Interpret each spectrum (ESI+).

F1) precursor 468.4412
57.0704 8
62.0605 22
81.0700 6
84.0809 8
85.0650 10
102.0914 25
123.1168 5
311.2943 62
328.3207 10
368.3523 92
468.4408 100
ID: [M+H]+ of C29H57NO3; probably CCCCCCCCCCCCCCCCCC(=O)OCCN1C(C)(C)CC(O)CC1(C)C or a near isomer. Class: Fatty Acyls. (p = 0.72). tR 481 s.
Assigned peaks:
- 468.4408 = precursor
- 368.3523 = C23H46NO2+
- 328.3207 = C20H42NO2+
- 311.2943 = C20H39O2+
- 123.1168 = C9H15+
- 102.0914 = C5H12NO+
- 85.0650 = C5H9O+
- 84.0809 = C5H10N+
- 81.0700 = C6H9+
- 62.0605 = C2H8NO+
- 57.0704 = C4H9+
Ranked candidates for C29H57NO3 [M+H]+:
- CCCCCCCCCCCCCCCCCC(=O)OCCN1C(C)(C)CC(O)CC1(C)C, p=72%
- something else, p=28%

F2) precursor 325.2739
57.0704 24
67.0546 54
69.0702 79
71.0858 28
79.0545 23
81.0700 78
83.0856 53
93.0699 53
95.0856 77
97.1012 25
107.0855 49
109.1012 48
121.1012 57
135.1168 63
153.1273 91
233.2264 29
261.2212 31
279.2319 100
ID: C20H37O3+; most likely C20H36O3 as [M+H]+. No structure assigned. (p = 0.97). tR 493 s.
Assigned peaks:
- 279.2319 = C18H31O2+ (C2H6O lost)
- 261.2212 = C18H29O+ (C2H8O2 lost)
- 233.2264 = C17H29+ (C3H8O3 lost)
- 153.1273 = C10H17O+
- 135.1168 = C10H15+
- 121.1012 = C9H13+
- 109.1012 = C8H13+
- 107.0855 = C8H11+
- 97.1012 = C7H13+
- 95.0856 = C7H11+
- 93.0699 = C7H9+
- 83.0856 = C6H11+
- 81.0700 = C6H9+
- 79.0545 = C6H7+
- 71.0858 = C5H11+
- 69.0702 = C5H9+
- 67.0546 = C5H7+
- 57.0704 = C4H9+

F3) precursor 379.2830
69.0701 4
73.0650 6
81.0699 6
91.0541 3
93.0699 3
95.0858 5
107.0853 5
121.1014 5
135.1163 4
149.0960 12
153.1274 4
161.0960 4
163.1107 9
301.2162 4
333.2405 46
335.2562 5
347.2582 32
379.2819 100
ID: Precursor loses C2H6O to 333.2405. Low-mass fragments fit 153.1274 C10H17O+, 149.0960 C10H13O+, 121.1014 C9H13+, 107.0853 C8H11+, 95.0858 C7H11+, 93.0699 C7H9+, 91.0541 C7H7+, 81.0699 C6H9+, 73.0650 C4H9O+, 69.0701 C5H9+. No formula scored well. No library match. tR 494 s.

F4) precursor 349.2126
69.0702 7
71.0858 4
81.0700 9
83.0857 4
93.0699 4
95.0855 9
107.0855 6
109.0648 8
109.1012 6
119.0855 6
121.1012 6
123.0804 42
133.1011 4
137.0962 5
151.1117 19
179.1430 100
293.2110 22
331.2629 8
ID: Low-mass fragments fit 151.1117 C10H15O+, 123.0804 C8H11O+, 121.1012 C9H13+, 119.0855 C9H11+, 109.1012 C8H13+, 109.0648 C7H9O+, 107.0855 C8H11+, 95.0855 C7H11+, 81.0700 C6H9+, 69.0702 C5H9+. No formula scored well. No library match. tR 475 s.

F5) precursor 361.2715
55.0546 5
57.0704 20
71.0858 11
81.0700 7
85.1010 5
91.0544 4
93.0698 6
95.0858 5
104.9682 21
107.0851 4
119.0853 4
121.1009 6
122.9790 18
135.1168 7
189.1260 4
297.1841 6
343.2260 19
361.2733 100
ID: Composition C21H38NaO3+; not identified further. This ion alone may not settle the call. (p = 0.98). tR 507 s.
Assigned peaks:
- 361.2733 = precursor
- 189.1260 = C11H18NaO+
- 135.1168 = C10H15+
- 121.1009 = C9H13+
- 119.0853 = C9H11+
- 107.0851 = C8H11+
- 95.0858 = C7H11+
- 93.0698 = C7H9+
- 91.0544 = C7H7+
- 85.1010 = C6H13+
- 81.0700 = C6H9+
- 71.0858 = C5H11+
- 57.0704 = C4H9+
- 55.0546 = C4H7+

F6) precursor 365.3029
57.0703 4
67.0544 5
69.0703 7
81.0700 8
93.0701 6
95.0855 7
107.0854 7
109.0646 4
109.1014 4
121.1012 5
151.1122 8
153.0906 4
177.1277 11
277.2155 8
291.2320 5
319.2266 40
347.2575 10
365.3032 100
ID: Composition C21H42NaO3+; not identified further. This ion alone may not settle the call. tR 501 s.

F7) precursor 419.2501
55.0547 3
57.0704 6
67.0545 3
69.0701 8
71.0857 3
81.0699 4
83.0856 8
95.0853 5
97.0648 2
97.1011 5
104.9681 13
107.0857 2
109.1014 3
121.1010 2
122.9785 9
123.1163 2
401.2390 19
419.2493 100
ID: Precursor loses H2O to 401.2390. Low-mass fragments fit 121.1010 C9H13+, 109.1014 C8H13+, 107.0857 C8H11+, 97.1011 C7H13+, 97.0648 C6H9O+, 95.0853 C7H11+, 83.0856 C6H11+, 81.0699 C6H9+, 71.0857 C5H11+, 69.0701 C5H9+, 67.0545 C5H7+, 57.0704 C4H9+, 55.0547 C4H7+. No formula scored well. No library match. tR 478 s.

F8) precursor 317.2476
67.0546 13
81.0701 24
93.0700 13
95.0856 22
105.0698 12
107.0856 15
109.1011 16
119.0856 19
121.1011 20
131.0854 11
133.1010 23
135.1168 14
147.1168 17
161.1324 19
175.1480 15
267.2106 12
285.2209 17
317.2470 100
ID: Tentatively the lipid FA 20:5 methyl ester (C21H32O2, [M+H]+). (p = 0.58). tR 505 s.
Assigned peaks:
- 317.2470 = precursor
- 285.2209 = C20H29O+ (CH4O lost)
- 267.2106 = C20H27+ (CH6O2 lost)
- 175.1480 = C13H19+
- 161.1324 = C12H17+
- 147.1168 = C11H15+
- 135.1168 = C10H15+
- 121.1011 = C9H13+
- 119.0856 = C9H11+
- 109.1011 = C8H13+
- 107.0856 = C8H11+
- 105.0698 = C8H9+
- 95.0856 = C7H11+
- 93.0700 = C7H9+
- 81.0701 = C6H9+
- 67.0546 = C5H7+

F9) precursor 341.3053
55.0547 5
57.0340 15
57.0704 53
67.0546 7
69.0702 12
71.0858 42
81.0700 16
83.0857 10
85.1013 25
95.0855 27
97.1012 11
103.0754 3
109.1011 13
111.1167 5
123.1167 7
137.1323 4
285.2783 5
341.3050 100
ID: Tentatively the lipid MG 18:0 (C21H42O4, [M+H-H2O]+). (p = 0.61). tR 504 s.
Assigned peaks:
- 341.3050 = precursor
- 285.2783 = C18H37O2+ (C3H4O lost)
- 137.1323 = C10H17+
- 123.1167 = C9H15+
- 111.1167 = C8H15+
- 109.1011 = C8H13+
- 103.0754 = C5H11O2+
- 97.1012 = C7H13+
- 95.0855 = C7H11+
- 85.1013 = C6H13+
- 83.0857 = C6H11+
- 81.0700 = C6H9+
- 71.0858 = C5H11+
- 69.0702 = C5H9+
- 67.0546 = C5H7+
- 57.0704 = C4H9+
- 57.0340 = C3H5O+
- 55.0547 = C4H7+

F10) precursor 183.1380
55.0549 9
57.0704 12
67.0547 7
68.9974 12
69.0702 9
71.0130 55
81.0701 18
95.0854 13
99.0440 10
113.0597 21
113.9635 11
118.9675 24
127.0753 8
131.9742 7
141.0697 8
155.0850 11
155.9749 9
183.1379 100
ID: C11H19O2+; most likely C11H18O2 as [M+H]+. No structure assigned. (p = 0.88). tR 492 s.
Assigned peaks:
- 183.1379 = precursor
- 127.0753 = C7H11O2+ (C4H8 lost)
- 113.0597 = C6H9O2+ (C5H10 lost)
- 99.0440 = C5H7O2+ (C6H12 lost)
- 95.0854 = C7H11+ (C4H8O2 lost)
- 81.0701 = C6H9+
- 71.0130 = C3H3O2+
- 69.0702 = C5H9+
- 68.9974 = C3HO2+
- 67.0547 = C5H7+
- 57.0704 = C4H9+
- 55.0549 = C4H7+
Ranked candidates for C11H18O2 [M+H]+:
- 2-hexyl-2,3-dihydropyran-4-one, CCCCCCC1CC(=O)C=CO1, p=13%
- 4-hexyl-3-hydroxycyclopent-2-en-1-one, CCCCCCC1CC(=O)C=C1O, p=4%
- 2-methyl-2-pentyl-3H-pyran-4-one, CCCCCC1(C)CC(=O)C=CO1, p=4%
- 3-methyl-2-pentyl-2,3-dihydropyran-4-one, CCCCCC1OC=CC(=O)C1C, p=3%
- something else, p=76%

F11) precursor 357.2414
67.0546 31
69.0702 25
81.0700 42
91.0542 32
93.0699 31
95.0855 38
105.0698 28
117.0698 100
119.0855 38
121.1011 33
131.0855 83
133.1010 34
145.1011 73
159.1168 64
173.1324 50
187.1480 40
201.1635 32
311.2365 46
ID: Ion formula probably C23H33O3+. This scan alone may not settle the call. (p = 0.83). tR 471 s.
Assigned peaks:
- 311.2365 = C22H31O+ (CH2O2 lost)
- 201.1635 = C15H21+
- 187.1480 = C14H19+
- 173.1324 = C13H17+
- 159.1168 = C12H15+
- 145.1011 = C11H13+
- 121.1011 = C9H13+
- 119.0855 = C9H11+
- 117.0698 = C9H9+
- 105.0698 = C8H9+
- 95.0855 = C7H11+
- 93.0699 = C7H9+
- 91.0542 = C7H7+
- 81.0700 = C6H9+
- 69.0702 = C5H9+
- 67.0546 = C5H7+

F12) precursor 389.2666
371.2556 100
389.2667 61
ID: Ion formula probably C22H38NaO4+. This scan alone may not settle the call. (p = 0.82). tR 497 s.
Assigned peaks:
- 389.2667 = precursor
- 371.2556 = C22H36NaO3+ (H2O lost)

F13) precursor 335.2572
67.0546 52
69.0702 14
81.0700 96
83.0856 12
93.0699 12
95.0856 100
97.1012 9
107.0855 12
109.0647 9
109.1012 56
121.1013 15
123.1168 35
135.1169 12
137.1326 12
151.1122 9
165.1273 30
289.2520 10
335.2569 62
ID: Tentatively the lipid MG 18:3 (C21H36O4, [M+H-H2O]+). (p = 0.65). tR 493 s.
Assigned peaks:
- 335.2569 = precursor
- 289.2520 = C20H33O+ (CH2O2 lost)
- 165.1273 = C11H17O+
- 151.1122 = C10H15O+
- 137.1326 = C10H17+
- 135.1169 = C10H15+
- 123.1168 = C9H15+
- 121.1013 = C9H13+
- 109.1012 = C8H13+
- 109.0647 = C7H9O+
- 107.0855 = C8H11+
- 97.1012 = C7H13+
- 95.0856 = C7H11+
- 93.0699 = C7H9+
- 83.0856 = C6H11+
- 81.0700 = C6H9+
- 69.0702 = C5H9+
- 67.0546 = C5H7+

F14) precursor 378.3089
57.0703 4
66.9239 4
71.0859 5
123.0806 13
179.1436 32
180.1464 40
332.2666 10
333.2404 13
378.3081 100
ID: Ion formula probably C24H41O3+. What was isolated is the M+1 isotope of that ion. tR 496 s.

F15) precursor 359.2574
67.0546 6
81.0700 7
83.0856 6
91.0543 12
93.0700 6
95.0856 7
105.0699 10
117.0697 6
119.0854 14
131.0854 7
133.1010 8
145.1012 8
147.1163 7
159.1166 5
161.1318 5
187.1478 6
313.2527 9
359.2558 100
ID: Precursor loses CH2O2 to 313.2527. Tentative formulas, best first: C23H35O3+ (83% of fragment height). Under C23H35O3+: assigned ions: 313.2527 C22H33O+, 187.1478 C14H19+, 161.1318 C12H17+, 159.1166 C12H15+, 147.1163 C11H15+, 145.1012 C11H13+, 119.0854 C9H11+, 117.0697 C9H9+, 105.0699 C8H9+, 95.0856 C7H11+, 93.0700 C7H9+, 91.0543 C7H7+, 83.0856 C6H11+, 81.0700 C6H9+, 67.0546 C5H7+. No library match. tR 489 s.

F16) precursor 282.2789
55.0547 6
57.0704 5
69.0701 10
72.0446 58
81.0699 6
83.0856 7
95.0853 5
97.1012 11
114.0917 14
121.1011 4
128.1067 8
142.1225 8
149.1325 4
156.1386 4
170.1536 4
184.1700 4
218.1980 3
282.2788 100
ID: Tentatively the lipid FA 16:1 amide of dimethylamine (C18H35NO, [M+H]+). (p = 0.60). tR 479 s.
Assigned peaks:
- 282.2788 = precursor
- 184.1700 = C11H22NO+ (C7H14 lost)
- 170.1536 = C10H20NO+
- 156.1386 = C9H18NO+
- 149.1325 = C11H17+
- 142.1225 = C8H16NO+
- 128.1067 = C7H14NO+
- 121.1011 = C9H13+
- 114.0917 = C6H12NO+
- 97.1012 = C7H13+
- 95.0853 = C7H11+
- 83.0856 = C6H11+
- 81.0699 = C6H9+
- 72.0446 = C3H6NO+
- 69.0701 = C5H9+
- 57.0704 = C4H9+
- 55.0547 = C4H7+

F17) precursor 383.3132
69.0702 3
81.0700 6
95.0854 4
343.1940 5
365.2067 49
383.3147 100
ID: Low-mass fragments fit 95.0854 C7H11+, 81.0700 C6H9+, 69.0702 C5H9+. No formula scored well. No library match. tR 472 s.

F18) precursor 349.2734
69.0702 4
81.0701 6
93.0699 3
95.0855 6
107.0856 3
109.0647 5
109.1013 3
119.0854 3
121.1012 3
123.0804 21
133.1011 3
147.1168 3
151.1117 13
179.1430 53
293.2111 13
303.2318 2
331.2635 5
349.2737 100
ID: [M+H]+ of C22H36O3; a weak lead is 12,15-Epoxy-13,14-dimethyleicosa-10,12,14-trienoic acid, CCCCCc1oc(C=CCCCCCCCCC(=O)O)c(C)c1C or something close to it. (p = 0.53). tR 474 s.
Assigned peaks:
- 349.2737 = precursor
- 331.2635 = C22H35O2+ (H2O lost)
- 303.2318 = C20H31O2+ (C2H6O lost)
- 293.2111 = C18H29O3+ (C4H8 lost)
- 179.1430 = C12H19O+
- 151.1117 = C10H15O+
- 147.1168 = C11H15+
- 123.0804 = C8H11O+
- 121.1012 = C9H13+
- 119.0854 = C9H11+
- 109.1013 = C8H13+
- 109.0647 = C7H9O+
- 107.0856 = C8H11+
- 95.0855 = C7H11+
- 93.0699 = C7H9+
- 81.0701 = C6H9+
- 69.0702 = C5H9+
Ranked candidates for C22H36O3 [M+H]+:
- 12,15-Epoxy-13,14-dimethyleicosa-10,12,14-trienoic acid, CCCCCc1oc(C=CCCCCCCCCC(=O)O)c(C)c1C, p=53%
- something else, p=47%

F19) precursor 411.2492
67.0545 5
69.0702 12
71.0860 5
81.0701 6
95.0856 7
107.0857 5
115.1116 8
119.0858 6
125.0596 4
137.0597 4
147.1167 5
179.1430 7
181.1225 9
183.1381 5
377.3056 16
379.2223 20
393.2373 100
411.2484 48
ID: Ion formula probably C24H36NaO4+. This scan alone may not settle the call. tR 472 s.

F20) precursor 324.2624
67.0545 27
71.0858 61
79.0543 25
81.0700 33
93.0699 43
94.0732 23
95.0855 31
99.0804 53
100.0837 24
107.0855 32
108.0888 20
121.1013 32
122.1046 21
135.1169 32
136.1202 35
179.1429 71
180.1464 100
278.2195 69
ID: Precursor loses C2H6O to 278.2195. Low-mass fragments fit 121.1013 C9H13+, 107.0855 C8H11+, 99.0804 C6H11O+, 95.0855 C7H11+, 93.0699 C7H9+, 81.0700 C6H9+, 79.0543 C6H7+, 71.0858 C5H11+, 67.0545 C5H7+. No formula scored well. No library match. tR 470 s.

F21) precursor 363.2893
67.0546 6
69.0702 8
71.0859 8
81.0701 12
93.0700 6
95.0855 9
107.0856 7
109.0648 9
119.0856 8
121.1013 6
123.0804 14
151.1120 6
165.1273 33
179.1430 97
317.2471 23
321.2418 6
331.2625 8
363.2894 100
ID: [M+H]+ of C23H38O3; a weak lead is methyl 11-(3,4-dimethyl-5-pentylfuran-2-yl)undec-10-enoate, CCCCCc1oc(C=CCCCCCCCCC(=O)OC)c(C)c1C or something close to it. Class: Fatty Acyls. (p = 0.54). tR 480 s.
Assigned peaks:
- 363.2894 = precursor
- 331.2625 = C22H35O2+ (CH4O lost)
- 321.2418 = C20H33O3+ (C3H6 lost)
- 317.2471 = C21H33O2+ (C2H6O lost)
- 179.1430 = C12H19O+
- 165.1273 = C11H17O+
- 151.1120 = C10H15O+
- 123.0804 = C8H11O+
- 121.1013 = C9H13+
- 119.0856 = C9H11+
- 109.0648 = C7H9O+
- 107.0856 = C8H11+
- 95.0855 = C7H11+
- 93.0700 = C7H9+
- 81.0701 = C6H9+
- 71.0859 = C5H11+
- 69.0702 = C5H9+
- 67.0546 = C5H7+
Ranked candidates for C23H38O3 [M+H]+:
- methyl 11-(3,4-dimethyl-5-pentylfuran-2-yl)undec-10-enoate, CCCCCc1oc(C=CCCCCCCCCC(=O)OC)c(C)c1C, p=54%
- something else, p=46%

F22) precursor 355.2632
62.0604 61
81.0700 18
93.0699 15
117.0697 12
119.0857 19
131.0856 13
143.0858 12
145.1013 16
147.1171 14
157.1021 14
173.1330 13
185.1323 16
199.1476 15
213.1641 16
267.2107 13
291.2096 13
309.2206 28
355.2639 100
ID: Composition C24H35O2+; not identified further. This scan alone may not settle the call. (p = 0.98). tR 491 s.
Assigned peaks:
- 355.2639 = precursor
- 309.2206 = C22H29O+ (C2H6O lost)
- 267.2107 = C20H27+ (C4H8O2 lost)
- 213.1641 = C16H21+
- 199.1476 = C15H19+
- 185.1323 = C14H17+
- 173.1330 = C13H17+
- 157.1021 = C12H13+
- 147.1171 = C11H15+
- 145.1013 = C11H13+
- 143.0858 = C11H11+
- 119.0857 = C9H11+
- 117.0697 = C9H9+
- 93.0699 = C7H9+
- 81.0700 = C6H9+

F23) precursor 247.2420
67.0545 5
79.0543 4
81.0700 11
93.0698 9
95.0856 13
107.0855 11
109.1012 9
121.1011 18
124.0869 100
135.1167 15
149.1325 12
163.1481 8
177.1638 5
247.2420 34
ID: Composition C18H31+; not identified further. tR 505 s.

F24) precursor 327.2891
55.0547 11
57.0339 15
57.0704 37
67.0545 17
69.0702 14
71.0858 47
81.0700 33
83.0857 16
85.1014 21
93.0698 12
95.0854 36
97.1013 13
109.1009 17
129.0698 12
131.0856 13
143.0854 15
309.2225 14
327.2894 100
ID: Tentatively the lipid MG 17:0 (C20H40O4, [M+H-H2O]+). (p = 0.66). tR 484 s.
Assigned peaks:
- 327.2894 = precursor
- 109.1009 = C8H13+
- 97.1013 = C7H13+
- 95.0854 = C7H11+
- 93.0698 = C7H9+
- 85.1014 = C6H13+
- 83.0857 = C6H11+
- 81.0700 = C6H9+
- 71.0858 = C5H11+
- 69.0702 = C5H9+
- 67.0545 = C5H7+
- 57.0704 = C4H9+
- 57.0339 = C3H5O+
- 55.0547 = C4H7+

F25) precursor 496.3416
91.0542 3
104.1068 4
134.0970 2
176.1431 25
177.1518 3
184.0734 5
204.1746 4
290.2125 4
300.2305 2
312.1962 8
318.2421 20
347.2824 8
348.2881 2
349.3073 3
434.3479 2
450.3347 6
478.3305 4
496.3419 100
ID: Ion formula probably C31H46NO4+. (p = 0.70). tR 472 s.
Assigned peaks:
- 496.3419 = precursor
- 478.3305 = C31H44NO3+ (H2O lost)
- 347.2824 = C22H37NO2+•
- 318.2421 = C20H32NO2+
- 312.1962 = C20H26NO2+
- 290.2125 = C18H28NO2+
- 204.1746 = C14H22N+
- 184.0734 = C9H12O4+•
- 177.1518 = C12H19N+•
- 176.1431 = C12H18N+
- 134.0970 = C9H12N+
- 104.1068 = C5H14NO+
- 91.0542 = C7H7+

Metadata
Source given for the study: environmental samples
Mass spectrometer: Q Exactive
Sample: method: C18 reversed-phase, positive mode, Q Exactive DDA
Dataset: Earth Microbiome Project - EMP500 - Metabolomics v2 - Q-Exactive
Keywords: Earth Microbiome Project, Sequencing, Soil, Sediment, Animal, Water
